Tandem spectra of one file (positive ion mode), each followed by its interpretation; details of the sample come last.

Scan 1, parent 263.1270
- INTENSE (over 30%): 173.0962 [C12H13O+ (CH7NaO3 lost)], 263.1264 [precursor]
- MODERATE (10 to 30%): 91.0543 [C7H7+], 105.0700 [C8H9+], 107.0857 [C8H11+], 125.0235 [C6H5O3+], 137.0793, 143.0341 [C6H7O4+], 189.0550, 245.1167
- FAINT (up to 10%): 79.0545 [C6H7+], 81.0701 [C6H9+], 93.0700 [C7H9+], 119.0857 [C9H11+], 121.1013 [C9H13+], 133.1013 [C10H13+], 145.1013 [C11H13+], 147.0804 [C10H11O+], 147.1169 [C11H15+], 199.1119, 217.0362, 227.1073
Ion formula probably C13H20NaO4+. This ion alone may not settle the call. Estimated probability 0.87. Eluted at 638 s.

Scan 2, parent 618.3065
- INTENSE (over 30%): 109.1014 [C8H13+], 139.1120 [C9H15O+], 173.1177 [C9H17O3+], 293.2111 [C18H29O3+], 311.2214 [C18H31O4+]
- MODERATE (10 to 30%): 71.0859 [C5H11+], 76.0219 [C2H6NS+], 93.0701 [C7H9+], 95.0857 [C7H11+], 99.0806 [C6H11O+], 151.1120 [C10H15O+], 155.1069 [C9H15O2+], 162.0224 [C5H8NO3S+], 165.1277 [C11H17O+], 179.0488, 195.1383 [C12H19O2+], 275.2007 [C18H27O2+], 308.0910
- FAINT (up to 10%): 81.0701 [C6H9+], 83.0494 [C5H7O+], 177.1277 [C12H17O+], 447.3471
Ion formula probably C28H48N3O10S+. Likely class: Carboxylic acids and derivatives. Estimated probability 0.76. Eluted at 647 s.

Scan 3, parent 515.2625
- INTENSE (over 30%): 195.0994 [C9H16NaO3+], 335.2195 [C18H32NaO4+], 515.2623 [precursor]
- FAINT (up to 10%): 123.0418 [C5H8NaO2+], 471.2709 [C26H40NaO6+ (CO2 lost)]
Ion C27H40NaO8+, likely [M+Na]+ of C27H40O8; structure open. Estimated probability 0.86. Eluted at 650 s.

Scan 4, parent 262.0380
- INTENSE (over 30%): 136.0759 [C8H10NO+ tyrosine immonium], 216.0329 [C8H10NO4S+ (CH2O2 lost)]
- MODERATE (10 to 30%): 91.0543 [C7H7+ benzyl/tropylium], 119.0493 [C8H7O+]
- FAINT (up to 10%): 123.0442 [C7H7O2+], 147.0443, 165.0549 [C9H9O3+ (H3NO3S lost)], 262.0384 [precursor]
[M+H]+ of C9H11NO6S, probably tyrosine O-sulfate, NC(Cc1ccc(OS(=O)(=O)O)cc1)C(=O)O. Estimated probability 0.77. Eluted at 653 s.
Possible structures for C9H11NO6S [M+H]+ (probability): 77% tyrosine O-sulfate, NC(Cc1ccc(OS(=O)(=O)O)cc1)C(=O)O; 23% other

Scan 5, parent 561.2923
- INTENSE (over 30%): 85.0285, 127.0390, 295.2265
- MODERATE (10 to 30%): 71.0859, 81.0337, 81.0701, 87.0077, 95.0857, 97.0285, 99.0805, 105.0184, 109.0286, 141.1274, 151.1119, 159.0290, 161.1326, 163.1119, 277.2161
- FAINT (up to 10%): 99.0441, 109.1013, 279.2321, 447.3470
Candidate ion formulas, none certain: C27H45O12+ (96% of fragment height). If C27H45O12+: assigned ions: 295.2265 C18H31O3+, 279.2321 C18H31O2+, 277.2161 C18H29O2+, 163.1119 C11H15O+, 161.1326 C12H17+, 159.0290 C6H7O5+, 151.1119 C10H15O+, 141.1274 C9H17O+, 127.0390 C6H7O3+, 109.1013 C8H13+, 109.0286 C6H5O2+, 105.0184 C3H5O4+, 99.0805 C6H11O+, 99.0441 C5H7O2+, 97.0285 C5H5O2+, 95.0857 C7H11+, 87.0077 C3H3O3+, 85.0285 C4H5O2+, 81.0701 C6H9+, 81.0337 C5H5O+, 71.0859 C5H11+. Eluted at 661 s.

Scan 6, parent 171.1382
- INTENSE (over 30%): 71.0859 [C5H11+], 83.0494 [C5H7O+ (C5H12O lost)], 99.0806 [C6H11O+ (C4H8O lost)], 139.1119 [C9H15O+ (CH4O lost)], 171.1378 [precursor]
- MODERATE (10 to 30%): 72.0448, 79.0545 [C6H7+ (C4H12O2 lost)], 81.0702 [C6H9+ (C4H10O2 lost)], 83.0858 [C6H11+ (C4H8O2 lost)], 89.0711, 93.0700 [C7H9+ (C3H10O2 lost)], 97.0650 [C6H9O+ (C4H10O lost)], 97.1014 [C7H13+ (C3H6O2 lost)]
- FAINT (up to 10%): 71.0496 [C4H7O+], 95.0856 [C7H11+ (C3H8O2 lost)], 101.0600 [C5H9O2+ (C5H10 lost)], 107.0859 [C8H11+ (C2H8O2 lost)], 111.1170 [C8H15+ (C2H4O2 lost)], 121.1014 [C9H13+ (CH6O2 lost)], 125.0972 [C8H13O+ (C2H6O lost)], 125.1066
Ion C10H19O2+, likely [M+H]+ of C10H18O2; structure open. Estimated probability 0.85. Eluted at 662 s.

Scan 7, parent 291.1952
- INTENSE (over 30%): 79.0545 [C6H7+], 81.0701 [C6H9+], 93.0700 [C7H9+], 119.0857 [C9H11+], 130.0653, 273.1850 [C18H25O2+ (H2O lost)], 291.1952 [precursor]
- MODERATE (10 to 30%): 91.0544 [C7H7+], 95.0492 [C6H7O+], 95.0857 [C7H11+], 97.1013 [C7H13+], 105.0700 [C8H9+], 107.0492 [C7H7O+], 107.0856 [C8H11+], 117.0699 [C9H9+], 121.0650 [C8H9O+], 121.1013 [C9H13+], 123.0806 [C8H11O+], 131.0857 [C10H11+], 145.1013 [C11H13+], 147.0806 [C10H11O+], 149.0963 [C10H13O+]
Ion formula C18H27O3+; adduct and structure open. Estimated probability 1.00. Eluted at 665 s.

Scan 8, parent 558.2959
- INTENSE (over 30%): 86.0966 [C5H12N+], 162.9560 [C2H5KO4P+], 499.2229 [C23H41KO7P+ (C3H9N lost)], 558.2964 [precursor]
- FAINT (up to 10%): 71.0733, 95.0856 [C7H11+], 104.1072 [C5H14NO+], 337.2739 [C21H37O3+]
Ion C26H50KNO7P+, likely [M+K]+ of C26H50NO7P; structure open. Estimated probability 0.75. Eluted at 718 s.

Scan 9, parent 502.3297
- INTENSE (over 30%): 86.0966 [C5H12N+], 502.3299 [precursor]
- MODERATE (10 to 30%): 71.0733, 125.0000 [C2H6O4P+], 163.0158 [C5H8O4P+]
- FAINT (up to 10%): 81.0701 [C6H9+], 95.0857 [C7H11+], 98.9842 [H4O4P+], 181.0260 [C5H10O5P+], 184.0736 [C5H15NO4P+], 443.2569 [C23H40O6P+ (C3H9N lost)]
Ion C26H49NO6P+, likely [M+H]+ of C26H48NO6P; structure open. Estimated probability 0.73. Eluted at 718 s.

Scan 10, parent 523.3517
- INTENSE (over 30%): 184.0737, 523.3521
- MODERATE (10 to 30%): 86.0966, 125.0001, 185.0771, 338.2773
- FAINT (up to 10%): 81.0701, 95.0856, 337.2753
Low-mass fragments fit 95.0856 C7H11+, 86.0966 C5H12N+, 81.0701 C6H9+. Eluted at 757 s.

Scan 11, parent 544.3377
- INTENSE (over 30%): 86.0966 [C5H12N+], 146.9820 [C2H5NaO4P+], 339.2901 [C21H39O3+], 485.2645 [C23H43NaO7P+ (C3H9N lost)], 544.3383 [precursor]
- MODERATE (10 to 30%): 81.0701 [C6H9+], 83.0858 [C6H11+], 95.0857 [C7H11+]
- FAINT (up to 10%): 71.0733, 93.0700 [C7H9+], 97.1014 [C7H13+], 107.0857 [C8H11+], 109.1013 [C8H13+], 121.1014 [C9H13+], 135.1170 [C10H15+]
Probably LPC 18:1, C26H52NO7P, as [M+Na]+. Estimated probability 0.89. Eluted at 766 s.

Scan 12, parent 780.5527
- INTENSE (over 30%): 86.0966 [C5H12N+], 146.9819 [C2H5NaO4P+], 597.4866, 721.4797 [C39H71NaO8P+ (C3H9N lost)], 780.5511 [precursor]
- MODERATE (10 to 30%): 81.0701 [C6H9+], 95.0857 [C7H11+], 104.1072 [C5H14NO+], 575.5032
- FAINT (up to 10%): 71.0735, 71.0860 [C5H11+], 79.0546 [C6H7+], 83.0858 [C6H11+], 93.0702 [C7H9+], 109.1013 [C8H13+]
Ion C42H80NNaO8P+, likely [M+Na]+ of C42H80NO8P; structure open. Likely class: Glycerophospholipids. Estimated probability 0.88. Eluted at 768 s.

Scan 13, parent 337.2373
- INTENSE (over 30%): 291.1953 [C18H27O3+ (C2H6O lost)], 319.2271 [C20H31O3+ (H2O lost)]
- MODERATE (10 to 30%): 79.0545 [C6H7+], 81.0701 [C6H9+], 83.0857 [C6H11+], 93.0700 [C7H9+], 95.0856 [C7H11+], 97.1013 [C7H13+], 107.0857 [C8H11+], 109.1014 [C8H13+], 125.0962 [C8H13O+], 273.1847 [C18H25O2+ (C2H8O2 lost)]
- FAINT (up to 10%): 91.0543 [C7H7+], 105.0700 [C8H9+], 109.0648 [C7H9O+], 119.0856 [C9H11+], 121.1014 [C9H13+], 123.0806 [C8H11O+], 131.0857 [C10H11+], 133.1014 [C10H13+], 135.0806 [C9H11O+], 223.1331 [C13H19O3+]
Tentatively the lipid FA 18:4;O2 ethyl ester (C20H32O4, [M+H]+). Estimated probability 0.62. Eluted at 768 s.

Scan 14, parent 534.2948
- INTENSE (over 30%): 104.1072 [C5H14NO+]
- MODERATE (10 to 30%): 86.0967 [C5H12N+], 475.2230 [C21H41KO7P+ (C3H9N lost)], 534.2968 [precursor]
- FAINT (up to 10%): 262.2532 [C18H32N+]
Probably LPC 16:0, C24H50NO7P, as [M+K]+. Estimated probability 0.82. Eluted at 771 s.

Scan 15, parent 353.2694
- INTENSE (over 30%): 79.0546 [C6H7+], 81.0702 [C6H9+], 93.0701 [C7H9+], 95.0857 [C7H11+], 107.0857 [C8H11+], 109.1014 [C8H13+], 121.1014 [C9H13+], 261.2215 [C18H29O+ (C3H8O3 lost)]
- MODERATE (10 to 30%): 91.0544 [C7H7+], 105.0701 [C8H9+], 119.0858 [C9H11+], 123.1170 [C9H15+], 131.0858 [C10H11+], 133.1014 [C10H13+], 135.1171 [C10H15+], 145.1015 [C11H13+], 147.1172 [C11H15+], 149.1329 [C11H17+], 159.1173 [C12H15+], 173.1329 [C13H17+], 243.2110 [C18H27+], 353.2694 [precursor]
Tentatively the lipid MG 18:3 (C21H36O4, [M+H]+). Estimated probability 0.57. Eluted at 775 s.

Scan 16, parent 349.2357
- INTENSE (over 30%): 349.2356 [precursor]
- MODERATE (10 to 30%): 123.0807 [C8H11O+], 179.1434 [C12H19O+], 293.2109 [C18H29O3+ (CH5NaO lost)]
- FAINT (up to 10%): 81.0702 [C6H9+], 83.0857 [C6H11+], 93.0701 [C7H9+], 95.0856 [C7H11+], 97.0651 [C6H9O+], 105.0702 [C8H9+], 107.0857 [C8H11+], 109.0651 [C7H9O+], 109.1013 [C8H13+], 119.0856 [C9H11+], 121.1014 [C9H13+], 123.1172 [C9H15+], 133.1014 [C10H13+], 137.0965 [C9H13O+], 147.1175 [C11H15+], 149.1328 [C11H17+], 275.2000 [C18H27O2+ (CH7NaO2 lost)], 331.2625
Ion formula probably C19H34NaO4+. Estimated probability 0.52. Eluted at 786 s.

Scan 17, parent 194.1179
- INTENSE (over 30%): 135.0443 [C8H7O2+ (C3H9N lost)], 194.1178 [precursor]
- MODERATE (10 to 30%): 107.0492 [C7H7O+ (C4H9NO lost)]
- FAINT (up to 10%): 148.0761 [C9H10NO+ (C2H6O lost)], 166.0863 [C9H12NO2+ (C2H4 lost)]
[M]+ of C11H16NO2; a weak lead is (4-carboxyphenyl)methyl-trimethylazanium, C[N+](C)(C)Cc1ccc(C(=O)O)cc1 or something close to it. Estimated probability 0.52. Eluted at 789 s.
Possible structures for C11H16NO2 [M]+ (probability): 45% (4-carboxyphenyl)methyl-trimethylazanium, C[N+](C)(C)Cc1ccc(C(=O)O)cc1; 6% (3-carboxyphenyl)methyl-trimethylazanium, C[N+](C)(C)Cc1cccc(C(=O)O)c1; 49% other

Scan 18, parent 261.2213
- INTENSE (over 30%): 93.0700 [C7H9+], 107.0857 [C8H11+], 121.1013 [C9H13+], 243.2111 [C18H27+ (H2O lost)], 261.2214 [precursor]
- MODERATE (10 to 30%): 79.0546 [C6H7+], 81.0701 [C6H9+], 91.0545 [C7H7+], 95.0856 [C7H11+], 105.0700 [C8H9+], 109.1013 [C8H13+], 119.0857 [C9H11+], 131.0857 [C10H11+], 133.1014 [C10H13+], 135.1170 [C10H15+], 145.1016 [C11H13+], 147.1171 [C11H15+], 149.1328 [C11H17+], 159.1173 [C12H15+], 161.1328 [C12H17+], 163.1482 [C12H19+ (C6H10O lost)], 173.1326 [C13H17+ (C5H12O lost)]
Tentatively the lipid FA 18:3 (C18H30O2, [M+H-H2O]+). Estimated probability 0.54. Eluted at 796 s.

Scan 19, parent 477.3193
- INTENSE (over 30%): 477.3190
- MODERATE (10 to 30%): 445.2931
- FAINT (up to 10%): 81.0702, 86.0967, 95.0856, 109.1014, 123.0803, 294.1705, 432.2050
Neutral losses: CH4O to 445.2931. Low-mass fragments fit 109.1014 C8H13+, 95.0856 C7H11+, 86.0967 C5H12N+, 81.0702 C6H9+. Eluted at 808 s.

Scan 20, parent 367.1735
- INTENSE (over 30%): 367.1738 [precursor]
- MODERATE (10 to 30%): 109.1014 [C8H13+], 123.0416 [C5H8NaO2+], 123.0806 [C8H11O+], 209.0786 [C9H14NaO4+], 237.1101 [C11H18NaO4+], 279.1573 [C14H24NaO4+ (C3H4O3 lost)], 309.1302 [C14H22NaO6+ (C3H6O lost)]
- FAINT (up to 10%): 81.0703 [C6H9+], 95.0857 [C7H11+], 107.0856 [C8H11+], 121.0629 [C6H10NaO+], 121.1011 [C9H13+], 123.1171 [C9H15+], 137.0578 [C6H10NaO2+], 181.0842 [C8H14NaO3+], 193.0840 [C9H14NaO3+], 223.0943 [C10H16NaO4+], 265.1418 [C13H22NaO4+], 293.1366 [C14H22NaO5+ (C3H6O2 lost)], 307.1509 [C15H24NaO5+ (C2H4O2 lost)], 309.1668 [C15H26NaO5+ (C2H2O2 lost)]
Ion C17H28NaO7+, likely [M+Na]+ of C17H28O7; structure open. Estimated probability 0.76. Eluted at 815 s.

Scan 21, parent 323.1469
- INTENSE (over 30%): 323.1470 [precursor]
- MODERATE (10 to 30%): 265.1051 [C12H18NaO5+ (C3H6O lost)]
- FAINT (up to 10%): 81.0704 [C6H9+], 93.0700 [C7H9+], 95.0857 [C7H11+], 107.0859 [C8H11+], 109.0653 [C7H9O+], 109.1011 [C8H13+], 119.0858 [C9H11+], 121.1013 [C9H13+], 123.0421 [C5H8NaO2+], 123.0806 [C8H11O+], 123.1170 [C9H15+], 133.1017 [C10H13+], 137.0962 [C9H13O+], 177.0896 [C9H14NaO2+], 179.0689 [C8H12NaO3+], 209.0792 [C9H14NaO4+], 235.1312 [C12H20NaO3+ (C3H4O3 lost)], 277.2156, 300.7419, 305.1354 [C15H22NaO5+ (H2O lost)]
Ion C15H24NaO6+, likely [M+Na]+ of C15H24O6; structure open. Estimated probability 0.80. Eluted at 818 s.

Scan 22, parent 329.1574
- INTENSE (over 30%): 255.1210 [C11H20NaO5+ (C3H6O2 lost)], 329.1579 [precursor]
- MODERATE (10 to 30%): 96.9954, 123.0420 [C5H8NaO2+], 137.0577 [C6H10NaO2+], 181.0840 [C8H14NaO3+], 183.0630 [C7H12NaO4+], 285.0846
- FAINT (up to 10%): 80.0235, 81.0701 [C6H9+], 95.0467 [C4H8NaO+], 95.0853 [C7H11+], 97.0652 [C6H9O+], 109.0650 [C7H9O+], 109.1017 [C8H13+], 121.1016 [C9H13+], 123.0809 [C8H11O+], 125.0211 [C4H6NaO3+], 165.0527 [C7H10NaO3+], 197.0799, 239.0890 [C10H16NaO5+ (C4H10O2 lost)], 243.0742
Ion C14H26NaO7+, likely [M+Na]+ of C14H26O7; structure open. Estimated probability 0.79. Eluted at 820 s.

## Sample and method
Organism listed for the study: Solanum lycopersicum
Acquired on: Q Exactive
Study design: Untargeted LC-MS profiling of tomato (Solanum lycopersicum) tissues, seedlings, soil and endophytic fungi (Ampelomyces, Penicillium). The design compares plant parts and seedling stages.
Extract: methanol-water (1:1)
Method: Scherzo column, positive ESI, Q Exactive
Dataset: Tomato Endophyte Positive Mode
